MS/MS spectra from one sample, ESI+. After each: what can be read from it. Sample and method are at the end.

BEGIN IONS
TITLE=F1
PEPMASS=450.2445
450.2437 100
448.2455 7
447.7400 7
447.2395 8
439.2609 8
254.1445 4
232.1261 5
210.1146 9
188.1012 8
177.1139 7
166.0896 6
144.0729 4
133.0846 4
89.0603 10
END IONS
Ion formula probably C22H37NNaO7+. This ion alone may not settle the call. RT = 3.2 min

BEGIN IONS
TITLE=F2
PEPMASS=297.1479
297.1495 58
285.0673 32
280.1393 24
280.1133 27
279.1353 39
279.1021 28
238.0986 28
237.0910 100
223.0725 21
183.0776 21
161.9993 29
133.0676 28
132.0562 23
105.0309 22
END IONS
Composition C19H21O3+; not identified further. Much of the strong signal is not assigned to this ion. RT = 3.2 min

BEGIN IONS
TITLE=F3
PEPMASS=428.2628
283.1789 13 C15H25NO4+•
243.1512 8
221.1359 11
199.1266 11
177.1109 85 C8H17O4+
175.0965 9 C8H15O4+
168.1083 11
155.0990 46
133.0850 100 C6H13O3+
131.0719 9
124.0795 20
117.0916 10 C6H13O2+
89.0601 85 C4H9O2+
80.0527 14
END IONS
Ion formula probably C22H38NO7+. This scan alone may not settle the call. (p = 0.81). RT = 3.2 min

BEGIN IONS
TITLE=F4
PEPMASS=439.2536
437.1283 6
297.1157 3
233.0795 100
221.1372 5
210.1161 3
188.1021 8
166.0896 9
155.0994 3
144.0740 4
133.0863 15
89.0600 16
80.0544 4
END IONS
Small ions: 133.0863 C6H13O3+, 89.0600 C4H9O2+. Commonly read as 89.0600 (polyethylene glycol unit), though other structures fit. Formula: undetermined. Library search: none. RT = 3.2 min

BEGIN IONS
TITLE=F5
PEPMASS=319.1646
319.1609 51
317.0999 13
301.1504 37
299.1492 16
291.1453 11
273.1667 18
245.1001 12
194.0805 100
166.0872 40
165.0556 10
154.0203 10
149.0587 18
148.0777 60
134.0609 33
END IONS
Formula: undetermined. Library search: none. RT = 3.2 min

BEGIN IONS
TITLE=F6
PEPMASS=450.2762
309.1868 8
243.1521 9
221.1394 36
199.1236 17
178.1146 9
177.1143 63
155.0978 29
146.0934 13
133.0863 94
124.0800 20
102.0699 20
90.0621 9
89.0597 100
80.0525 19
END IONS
Small ions: 133.0863 C6H13O3+, 89.0597 C4H9O2+. Commonly read as 133.0863 (polyethylene glycol unit), 89.0597 (polyethylene glycol unit), though other structures fit. Formula: undetermined. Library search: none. RT = 3.2 min

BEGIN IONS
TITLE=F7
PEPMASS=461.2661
252.1613 13 C17H20N2+•
251.1627 100 C15H23O3+
233.0795 28 C13H13O4+
232.1335 14 C14H18NO2+
221.1331 18 C17H17+
210.1135 18
188.1054 19
177.1102 26
166.0873 14
155.0977 9
144.0759 15
133.0859 44
89.0606 33
80.0559 10
END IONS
Ion formula probably C25H37N2O6+. This scan alone may not settle the call. (p = 0.77). RT = 3.2 min

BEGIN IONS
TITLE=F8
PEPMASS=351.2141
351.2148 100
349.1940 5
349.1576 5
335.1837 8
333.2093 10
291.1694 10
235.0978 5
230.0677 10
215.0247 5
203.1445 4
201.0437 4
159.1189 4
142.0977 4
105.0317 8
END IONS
Ion formula probably C20H31O5+. This scan alone may not settle the call. RT = 3.2 min

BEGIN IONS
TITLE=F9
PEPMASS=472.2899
265.1388 13
263.0860 11
233.0811 23 C13H13O4+
221.1393 18 C10H21O5+
199.1270 21
177.1121 52 C8H17O4+
164.1038 10
155.1004 18
133.0852 85 C6H13O3+
124.0820 9
102.0708 14
89.0592 100 C4H9O2+
87.0441 12 C4H7O2+
80.0556 10
END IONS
Composition C24H42NO8+; not identified further. This scan alone may not settle the call. (p = 0.91). RT = 3.2 min

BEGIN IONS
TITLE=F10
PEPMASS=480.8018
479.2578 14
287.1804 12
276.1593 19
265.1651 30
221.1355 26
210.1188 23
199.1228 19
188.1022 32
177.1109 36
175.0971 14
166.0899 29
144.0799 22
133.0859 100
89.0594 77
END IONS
Small ions: 144.0799 C10H10N+, 133.0859 C6H13O3+, 89.0594 C4H9O2+. Commonly read as 133.0859 (polyethylene glycol unit), 89.0594 (polyethylene glycol unit), though other structures fit. Formula: undetermined. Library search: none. RT = 3.3 min

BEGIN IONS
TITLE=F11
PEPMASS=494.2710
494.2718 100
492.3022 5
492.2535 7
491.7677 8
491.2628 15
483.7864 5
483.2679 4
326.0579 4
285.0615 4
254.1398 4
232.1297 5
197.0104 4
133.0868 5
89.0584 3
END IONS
Ion formula probably C24H41NNaO8+. This ion alone may not settle the call. RT = 3.3 min

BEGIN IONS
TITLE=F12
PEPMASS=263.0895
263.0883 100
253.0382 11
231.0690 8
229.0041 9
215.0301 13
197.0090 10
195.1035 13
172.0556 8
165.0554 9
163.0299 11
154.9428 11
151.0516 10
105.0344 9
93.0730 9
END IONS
Ion formula probably C12H16NaO5+. This scan alone may not settle the call. RT = 3.3 min

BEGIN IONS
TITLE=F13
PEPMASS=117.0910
117.0914 100 precursor
112.0797 1
101.0510 1
99.0784 1
90.0641 2
89.0595 25 C4H9O2+ (C2H4 lost)
87.0416 5
83.0468 1
83.0177 1
81.0688 2 C6H9+ (2 H2O lost)
75.0436 14 C3H7O2+ (C3H6 lost)
END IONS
Likely formula C6H12O2 ([M+H]+, ion C6H13O2+). This scan alone may not settle the call. (p = 0.93). RT = 3.3 min.
Chance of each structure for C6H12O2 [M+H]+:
- hexanoate, CCCCCC(=O)O: 0.25
- 2-Methylvaleric Acid, CCCC(C)C(=O)O: 0.09
- CCC(C)CC(=O)O: 0.06
- 2-ethylbutyric acid, CCC(CC)C(=O)O: 0.05
- 4-Methylvaleric acid, CC(C)CCC(=O)O: 0.05
- something else: 0.50

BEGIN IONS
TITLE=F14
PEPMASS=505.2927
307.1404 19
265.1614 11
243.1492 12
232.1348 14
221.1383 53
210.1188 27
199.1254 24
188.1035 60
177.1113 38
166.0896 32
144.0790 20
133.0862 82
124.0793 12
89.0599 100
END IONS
Small ions: 133.0862 C6H13O3+, 89.0599 C4H9O2+. Commonly read as 133.0862 (polyethylene glycol unit), 89.0599 (polyethylene glycol unit), though other structures fit. Formula: undetermined. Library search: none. RT = 3.3 min

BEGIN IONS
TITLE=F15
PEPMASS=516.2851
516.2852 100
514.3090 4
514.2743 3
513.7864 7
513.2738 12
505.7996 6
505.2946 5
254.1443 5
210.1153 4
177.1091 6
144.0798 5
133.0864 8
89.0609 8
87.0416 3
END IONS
Small ions: 144.0798 C10H10N+, 133.0864 C6H13O3+. Commonly read as 133.0864 (polyethylene glycol unit), though other structures fit. Formula: undetermined. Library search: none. RT = 3.3 min

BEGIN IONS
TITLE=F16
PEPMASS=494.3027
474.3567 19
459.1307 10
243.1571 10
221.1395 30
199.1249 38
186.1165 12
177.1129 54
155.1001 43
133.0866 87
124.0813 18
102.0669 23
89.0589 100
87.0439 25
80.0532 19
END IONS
Small ions: 133.0866 C6H13O3+, 89.0589 C4H9O2+, 87.0439 C4H7O2+. Commonly read as 133.0866 (polyethylene glycol unit), 89.0589 (polyethylene glycol unit), though other structures fit. Formula: undetermined. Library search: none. RT = 3.3 min

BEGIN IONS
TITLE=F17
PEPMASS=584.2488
584.2515 35 precursor
582.3193 8
581.1760 8
337.1022 8
304.1133 7
286.0963 12
268.0818 100
267.1544 25 C10H23N2O6+
250.0685 11
184.0741 13
166.0911 7
133.0632 12 C7H7N3+•
124.0403 22
107.0492 9 C7H7O+
END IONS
Ion formula probably C30H35N5NaO6+. (p = 0.60). RT = 3.3 min

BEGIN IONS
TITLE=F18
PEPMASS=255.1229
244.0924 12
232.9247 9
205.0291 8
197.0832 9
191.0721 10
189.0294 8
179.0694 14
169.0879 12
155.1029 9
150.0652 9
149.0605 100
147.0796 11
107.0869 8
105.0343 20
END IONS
Ion formula probably C13H19O5+. This scan alone may not settle the call. RT = 3.3 min

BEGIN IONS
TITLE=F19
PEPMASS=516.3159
243.1507 8
221.1383 27 C10H21O5+
211.1698 8 C13H23O2+
199.1267 22
178.1109 7
177.1125 58 C8H17O4+
164.1075 6 C10H14NO+
155.0997 24
133.0855 100 C6H13O3+
131.0682 8
124.0821 10
89.0597 92 C4H9O2+
87.0442 11 C4H7O2+
80.0548 20
END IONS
Ion formula probably C26H46NO9+. This scan alone may not settle the call. (p = 0.86). RT = 3.3 min

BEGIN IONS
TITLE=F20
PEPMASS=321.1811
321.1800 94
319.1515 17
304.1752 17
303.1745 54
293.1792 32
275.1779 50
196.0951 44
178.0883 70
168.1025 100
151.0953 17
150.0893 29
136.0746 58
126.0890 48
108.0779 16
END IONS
Composition C17H25N2O4+; not identified further. This scan alone may not settle the call. RT = 3.3 min

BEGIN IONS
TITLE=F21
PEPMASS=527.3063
527.3077 24
265.1649 23 C12H25O6+
254.1445 20
232.1306 42
221.1376 24 C10H21O5+
210.1192 64
199.1290 20
188.1043 33
177.1128 72 C8H17O4+
166.0904 31
144.0773 24
133.0862 98 C6H13O3+
102.0666 23
89.0587 100 C4H9O2+
END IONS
Ion formula probably C24H47O12+. This scan alone may not settle the call. (p = 0.89). RT = 3.3 min

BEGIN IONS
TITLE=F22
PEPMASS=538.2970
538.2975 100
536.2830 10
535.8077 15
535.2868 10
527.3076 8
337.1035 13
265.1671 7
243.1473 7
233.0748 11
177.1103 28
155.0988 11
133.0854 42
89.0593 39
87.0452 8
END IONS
Ion formula probably C26H45NNaO9+. This ion alone may not settle the call. RT = 3.4 min

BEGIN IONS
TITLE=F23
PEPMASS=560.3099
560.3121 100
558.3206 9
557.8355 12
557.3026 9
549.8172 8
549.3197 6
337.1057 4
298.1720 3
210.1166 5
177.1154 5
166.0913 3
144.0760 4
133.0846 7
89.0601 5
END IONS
Small ions: 144.0760 C5H10N3O2+, 89.0601 C4H9O2+. Commonly read as 89.0601 (polyethylene glycol unit), though other structures fit. Formula: undetermined. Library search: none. RT = 3.4 min

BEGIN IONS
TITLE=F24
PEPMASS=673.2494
673.2466 5 precursor
421.1681 5 C18H29O11+
365.1357 8
343.1038 14 C15H19O9+
337.1117 7 C13H21O10+
331.1678 5 C23H23O2+
313.1455 5
313.0953 10
199.0558 5
182.0559 8
181.0500 100 C9H9O4+
179.0675 5
163.0766 5
161.0643 4
END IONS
Likely formula C34H40O14 ([M+H]+, ion C34H41O14+). Class: Tannins. This scan alone may not settle the call. (p = 0.82). RT = 3.4 min

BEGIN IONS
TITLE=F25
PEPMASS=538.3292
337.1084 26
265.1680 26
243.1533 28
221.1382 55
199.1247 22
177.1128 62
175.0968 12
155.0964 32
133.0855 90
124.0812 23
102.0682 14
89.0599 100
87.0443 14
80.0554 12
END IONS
Small ions: 89.0599 C4H9O2+, 87.0443 C4H7O2+. Commonly read as 89.0599 (polyethylene glycol unit), though other structures fit. Formula: undetermined. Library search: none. RT = 3.4 min

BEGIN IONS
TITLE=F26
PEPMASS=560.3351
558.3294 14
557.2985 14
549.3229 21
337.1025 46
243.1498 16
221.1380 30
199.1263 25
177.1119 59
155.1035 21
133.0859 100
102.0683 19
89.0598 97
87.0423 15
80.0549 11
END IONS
Small ions: 133.0859 C6H13O3+, 89.0598 C4H9O2+. Commonly read as 133.0859 (polyethylene glycol unit), 89.0598 (polyethylene glycol unit), though other structures fit. Formula: undetermined. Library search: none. RT = 3.4 min

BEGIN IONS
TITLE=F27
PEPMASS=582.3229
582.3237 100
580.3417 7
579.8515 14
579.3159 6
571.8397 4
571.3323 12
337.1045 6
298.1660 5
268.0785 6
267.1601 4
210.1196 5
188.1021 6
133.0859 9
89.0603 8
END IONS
Ion formula probably C28H49NNaO10+. This ion alone may not settle the call. RT = 3.4 min

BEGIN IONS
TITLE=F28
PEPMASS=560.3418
337.1028 73
265.1645 10 C12H25O6+
249.1466 9
243.1535 30
221.1404 36 C13H19NO2+•
199.1251 29
177.1114 97 C8H17O4+
175.0957 12 C8H15O4+
155.0996 28
146.0949 10
133.0855 98 C6H13O3+
124.0797 11
89.0599 100 C4H9O2+
80.0550 9
END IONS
Ion formula probably C28H50NO10+. This scan alone may not settle the call. (p = 0.81). RT = 3.4 min

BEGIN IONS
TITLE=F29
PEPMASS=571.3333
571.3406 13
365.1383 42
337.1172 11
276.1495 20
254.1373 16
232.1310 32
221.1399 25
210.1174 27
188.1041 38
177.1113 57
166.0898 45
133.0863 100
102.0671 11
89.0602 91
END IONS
Small ions: 133.0863 C6H13O3+, 89.0602 C4H9O2+. Commonly read as 133.0863 (polyethylene glycol unit), 89.0602 (polyethylene glycol unit), though other structures fit. Formula: undetermined. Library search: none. RT = 3.4 min

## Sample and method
Source: Homo sapiens
MS platform: maXis
Material: feces
Title: Danone fermentation study
Accession: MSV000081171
